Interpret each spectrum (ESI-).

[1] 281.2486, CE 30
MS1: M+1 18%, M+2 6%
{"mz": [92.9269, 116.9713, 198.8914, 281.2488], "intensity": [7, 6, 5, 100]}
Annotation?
Best ion formula, uncertain: C18H33O2-. RT = 3.0 min

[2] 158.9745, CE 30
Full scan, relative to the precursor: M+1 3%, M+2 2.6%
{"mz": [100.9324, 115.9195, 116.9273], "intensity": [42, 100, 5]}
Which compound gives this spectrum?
Reads as inorganic or metal-containing ion. (p = 0.80). RT = 3.0 min

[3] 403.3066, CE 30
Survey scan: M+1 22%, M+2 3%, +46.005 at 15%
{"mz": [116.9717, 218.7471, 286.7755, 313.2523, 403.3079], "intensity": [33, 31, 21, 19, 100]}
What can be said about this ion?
Best ion formula, uncertain: C22H43O6-. RT = 3.0 min

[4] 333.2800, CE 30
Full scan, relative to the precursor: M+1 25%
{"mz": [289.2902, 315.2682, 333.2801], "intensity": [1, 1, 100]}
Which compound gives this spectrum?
Composition C22H37O2-; not identified further. RT = 3.0 min

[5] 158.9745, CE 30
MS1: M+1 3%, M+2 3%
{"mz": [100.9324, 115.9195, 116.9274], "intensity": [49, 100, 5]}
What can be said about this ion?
Reads as inorganic or metal-containing ion. (p = 0.80). RT = 3.0 min

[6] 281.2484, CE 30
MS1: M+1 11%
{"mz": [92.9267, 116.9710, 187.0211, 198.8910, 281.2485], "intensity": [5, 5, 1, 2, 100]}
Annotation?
Best ion formula, uncertain: C18H33O2-. RT = 3.1 min

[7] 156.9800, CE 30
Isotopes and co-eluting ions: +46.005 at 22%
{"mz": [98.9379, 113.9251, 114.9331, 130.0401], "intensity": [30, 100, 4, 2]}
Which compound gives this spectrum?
Reads as inorganic or metal-containing ion. (p = 0.80). RT = 3.1 min

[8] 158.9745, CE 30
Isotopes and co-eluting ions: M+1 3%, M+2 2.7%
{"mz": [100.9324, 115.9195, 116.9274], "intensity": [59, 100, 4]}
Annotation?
Reads as inorganic or metal-containing ion. (p = 0.80). RT = 3.1 min

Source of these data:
Organism or sample type: Homo sapiens
Instrument: Thermo Q Exactive HF hybrid Orbitrap
Preparation in this study: Cells extracted with methanol/MTBE; reversed-phase CSH C18 UHPLC with Q Exactive HF Orbitrap, positive and negative ESI; MS-DIAL processing.
Sample metadata: material: iPSC-derived cardiomyocytes; genotype: HADHA mutant; treatment: fatty acid supplementation; mass range: lowmz; time: 6 days; method: reversed phase C18, negative mode
Project: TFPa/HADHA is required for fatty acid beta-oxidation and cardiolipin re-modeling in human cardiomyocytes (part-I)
